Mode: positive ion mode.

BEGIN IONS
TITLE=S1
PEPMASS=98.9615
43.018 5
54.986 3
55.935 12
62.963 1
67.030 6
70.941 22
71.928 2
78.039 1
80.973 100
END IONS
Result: Reads as inorganic or metal-containing ion.

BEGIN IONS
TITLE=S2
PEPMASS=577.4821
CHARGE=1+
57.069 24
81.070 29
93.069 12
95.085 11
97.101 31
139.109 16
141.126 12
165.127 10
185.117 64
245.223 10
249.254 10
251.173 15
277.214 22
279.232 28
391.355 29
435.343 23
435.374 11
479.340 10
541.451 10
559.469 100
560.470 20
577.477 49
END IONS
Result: Best ion formula, uncertain: C36H65O5+.
Assigned peaks: 57.069: C4H9+; 81.070: C6H9+; 95.085: C7H11+; 97.101: C7H13+; 165.127: C11H17O+; 185.117: C10H17O3+; 279.232: C18H31O2+; 391.355: C26H47O2+; 435.343: C27H47O4+; 559.469: C36H63O4+; 577.477: C36H65O5+ (precursor)

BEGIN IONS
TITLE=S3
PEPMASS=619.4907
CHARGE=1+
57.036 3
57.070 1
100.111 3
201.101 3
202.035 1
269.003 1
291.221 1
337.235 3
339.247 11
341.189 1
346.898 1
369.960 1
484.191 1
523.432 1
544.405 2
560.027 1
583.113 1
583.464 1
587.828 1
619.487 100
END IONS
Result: Small ions: 100.111 C6H14N+, 57.070 C4H9+. No confident formula. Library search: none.

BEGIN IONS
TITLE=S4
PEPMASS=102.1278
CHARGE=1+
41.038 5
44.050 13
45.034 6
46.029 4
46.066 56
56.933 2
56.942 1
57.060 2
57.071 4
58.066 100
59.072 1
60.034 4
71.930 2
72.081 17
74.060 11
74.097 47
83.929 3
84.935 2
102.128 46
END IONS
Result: Likely Triethylamine, CCN(CC)CC (C6H15N, [M+H]+).
Structure candidates for C6H15N [M+H]+, most likely first: Triethylamine, CCN(CC)CC 0.79; none of these 0.21
Assigned peaks: 41.038: C3H5+; 44.050: C2H6N+; 46.066: C2H8N+; 58.066: C3H8N+; 72.081: C4H10N+; 74.097: C4H12N+; 102.128: C6H16N+ (precursor)

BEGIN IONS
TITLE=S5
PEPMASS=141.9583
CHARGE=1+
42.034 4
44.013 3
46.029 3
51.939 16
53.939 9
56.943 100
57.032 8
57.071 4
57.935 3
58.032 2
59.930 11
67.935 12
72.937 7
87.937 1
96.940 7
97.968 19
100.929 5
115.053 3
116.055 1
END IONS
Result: Reads as inorganic or metal-containing ion.

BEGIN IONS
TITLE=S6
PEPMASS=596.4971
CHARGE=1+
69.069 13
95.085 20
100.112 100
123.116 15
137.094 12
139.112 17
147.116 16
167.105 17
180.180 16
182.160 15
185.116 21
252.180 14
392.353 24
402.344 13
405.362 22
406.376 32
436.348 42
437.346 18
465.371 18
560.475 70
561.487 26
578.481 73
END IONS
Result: Precursor loses 2 H2O to 560.475. Small ions: 147.116 C11H15+, 139.112 C9H15O+, 123.116 C9H15+, 100.112 C6H14N+, 95.085 C7H11+, 69.069 C5H9+. No confident formula. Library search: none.

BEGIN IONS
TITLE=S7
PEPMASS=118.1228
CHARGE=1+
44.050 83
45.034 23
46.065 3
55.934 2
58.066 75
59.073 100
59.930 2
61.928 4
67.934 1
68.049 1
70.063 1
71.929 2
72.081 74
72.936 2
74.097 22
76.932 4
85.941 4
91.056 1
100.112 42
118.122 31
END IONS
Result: Likely N,N-Diethylethanolamine, CCN(CC)CCO (C6H15NO, [M+H]+).
Structure candidates for C6H15NO [M+H]+, most likely first: N,N-Diethylethanolamine, CCN(CC)CCO 0.80; none of these 0.20
Assigned peaks: 44.050: C2H6N+; 45.034: C2H5O+; 58.066: C3H8N+; 72.081: C4H10N+; 74.097: C4H12N+; 100.112: C6H14N+; 118.122: C6H16NO+ (precursor)

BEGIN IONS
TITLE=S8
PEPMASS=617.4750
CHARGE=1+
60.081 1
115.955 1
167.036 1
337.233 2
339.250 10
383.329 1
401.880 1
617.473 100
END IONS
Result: Best ion formula, uncertain: C36H66NaO6+.
Assigned peaks: 337.233: C18H34NaO4+; 383.329: C25H44NaO+; 617.473: C36H66NaO6+ (precursor)

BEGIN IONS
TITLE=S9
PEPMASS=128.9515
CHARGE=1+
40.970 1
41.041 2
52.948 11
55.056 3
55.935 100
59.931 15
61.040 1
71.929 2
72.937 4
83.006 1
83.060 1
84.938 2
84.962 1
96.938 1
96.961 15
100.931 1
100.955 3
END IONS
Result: Reads as inorganic or metal-containing ion.

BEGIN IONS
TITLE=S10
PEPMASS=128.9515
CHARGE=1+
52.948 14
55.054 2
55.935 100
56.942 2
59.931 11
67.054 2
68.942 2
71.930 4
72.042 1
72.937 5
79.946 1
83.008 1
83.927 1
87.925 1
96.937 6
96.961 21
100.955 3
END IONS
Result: Reads as inorganic or metal-containing ion.

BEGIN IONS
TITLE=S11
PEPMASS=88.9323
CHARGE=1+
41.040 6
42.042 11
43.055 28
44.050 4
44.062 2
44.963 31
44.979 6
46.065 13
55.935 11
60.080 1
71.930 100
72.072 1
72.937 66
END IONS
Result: Reads as iron adduct ion (FeHO2+).

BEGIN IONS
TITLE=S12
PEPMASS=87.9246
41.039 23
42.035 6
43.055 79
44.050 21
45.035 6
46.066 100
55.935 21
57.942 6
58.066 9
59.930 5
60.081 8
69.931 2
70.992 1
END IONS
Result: No confident formula. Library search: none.

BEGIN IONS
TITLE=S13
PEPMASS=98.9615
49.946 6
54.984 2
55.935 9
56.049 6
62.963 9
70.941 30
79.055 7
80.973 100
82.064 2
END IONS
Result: Reads as inorganic or metal-containing ion.

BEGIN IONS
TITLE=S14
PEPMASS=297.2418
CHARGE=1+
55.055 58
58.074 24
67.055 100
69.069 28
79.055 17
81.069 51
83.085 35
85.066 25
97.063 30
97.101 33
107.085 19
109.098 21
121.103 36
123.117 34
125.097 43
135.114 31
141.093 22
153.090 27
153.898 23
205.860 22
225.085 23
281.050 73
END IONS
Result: Composition C18H33O3+; not identified further.

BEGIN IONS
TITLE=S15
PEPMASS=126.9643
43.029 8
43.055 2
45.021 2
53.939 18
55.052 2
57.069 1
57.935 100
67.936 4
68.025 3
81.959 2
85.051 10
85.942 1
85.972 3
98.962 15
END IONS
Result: Reads as inorganic or metal-containing ion.

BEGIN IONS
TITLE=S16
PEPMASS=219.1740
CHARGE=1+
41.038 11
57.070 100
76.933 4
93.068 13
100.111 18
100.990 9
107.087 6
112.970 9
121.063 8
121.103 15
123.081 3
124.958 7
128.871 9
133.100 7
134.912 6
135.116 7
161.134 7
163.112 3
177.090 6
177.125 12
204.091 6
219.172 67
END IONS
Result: Ion C15H23O+, likely [M+H]+ of C15H22O; structure open.
Assigned peaks: 41.038: C3H5+; 57.070: C4H9+; 133.100: C10H13+; 135.116: C10H15+; 219.172: C15H23O+ (precursor)

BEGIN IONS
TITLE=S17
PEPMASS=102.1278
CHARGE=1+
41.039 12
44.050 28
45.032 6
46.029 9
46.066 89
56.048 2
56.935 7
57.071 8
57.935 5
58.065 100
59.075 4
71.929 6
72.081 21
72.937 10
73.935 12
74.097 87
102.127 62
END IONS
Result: Likely Triethylamine, CCN(CC)CC (C6H15N, [M+H]+). Likely class: Organonitrogen compounds.
Structure candidates for C6H15N [M+H]+, most likely first: Triethylamine, CCN(CC)CC 0.80; none of these 0.20
Assigned peaks: 41.039: C3H5+; 44.050: C2H6N+; 46.066: C2H8N+; 58.065: C3H8N+; 72.081: C4H10N+; 74.097: C4H12N+; 102.127: C6H16N+ (precursor)

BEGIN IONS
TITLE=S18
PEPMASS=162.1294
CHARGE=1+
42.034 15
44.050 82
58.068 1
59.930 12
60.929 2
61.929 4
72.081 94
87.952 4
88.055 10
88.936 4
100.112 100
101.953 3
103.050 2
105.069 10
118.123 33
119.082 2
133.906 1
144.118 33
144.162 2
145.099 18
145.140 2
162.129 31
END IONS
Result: Precursor loses H2O to 144.118. Small ions: 44.050 C2H6N+, 42.034 C2H4N+. No confident formula. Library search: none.

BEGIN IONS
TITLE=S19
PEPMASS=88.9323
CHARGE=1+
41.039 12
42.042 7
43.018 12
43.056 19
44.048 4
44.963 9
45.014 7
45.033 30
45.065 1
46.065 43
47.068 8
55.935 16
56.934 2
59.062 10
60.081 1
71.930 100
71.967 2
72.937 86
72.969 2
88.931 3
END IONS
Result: Reads as iron adduct ion (FeHO2+).

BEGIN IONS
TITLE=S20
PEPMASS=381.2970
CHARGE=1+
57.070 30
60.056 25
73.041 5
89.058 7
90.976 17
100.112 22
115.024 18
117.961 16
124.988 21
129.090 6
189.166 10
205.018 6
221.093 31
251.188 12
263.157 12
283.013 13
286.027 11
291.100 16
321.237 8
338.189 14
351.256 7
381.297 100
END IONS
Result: Small ions: 100.112 C6H14N+, 57.070 C4H9+. No confident formula. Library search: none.

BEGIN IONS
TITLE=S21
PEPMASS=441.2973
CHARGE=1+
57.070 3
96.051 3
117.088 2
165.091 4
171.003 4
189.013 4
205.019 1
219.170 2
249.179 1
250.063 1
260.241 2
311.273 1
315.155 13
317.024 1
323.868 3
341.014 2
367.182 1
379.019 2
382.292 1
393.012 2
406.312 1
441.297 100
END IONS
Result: [M+Na]+ of C26H42O4; a weak lead is Diisononyl phthalate, CC(C)CCCCCCOC(=O)c1ccccc1C(=O)OCCCCCCC(C)C or something close to it.

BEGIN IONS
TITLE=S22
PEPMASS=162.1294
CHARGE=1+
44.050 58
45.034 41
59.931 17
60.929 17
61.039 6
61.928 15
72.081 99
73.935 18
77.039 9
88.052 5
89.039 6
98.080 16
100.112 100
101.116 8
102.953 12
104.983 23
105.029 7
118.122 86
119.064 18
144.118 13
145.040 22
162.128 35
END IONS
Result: Precursor loses H2O to 144.118. Small ions: 100.112 C6H14N+, 89.039 C7H5+, 72.081 C4H10N+, 44.050 C2H6N+. No confident formula. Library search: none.

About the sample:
Sample origin: Homo sapiens
Instrument: 6545 Q-TOF LC/MS
Title: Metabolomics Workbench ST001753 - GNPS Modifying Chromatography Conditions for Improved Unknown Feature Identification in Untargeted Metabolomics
Tags: GNPS
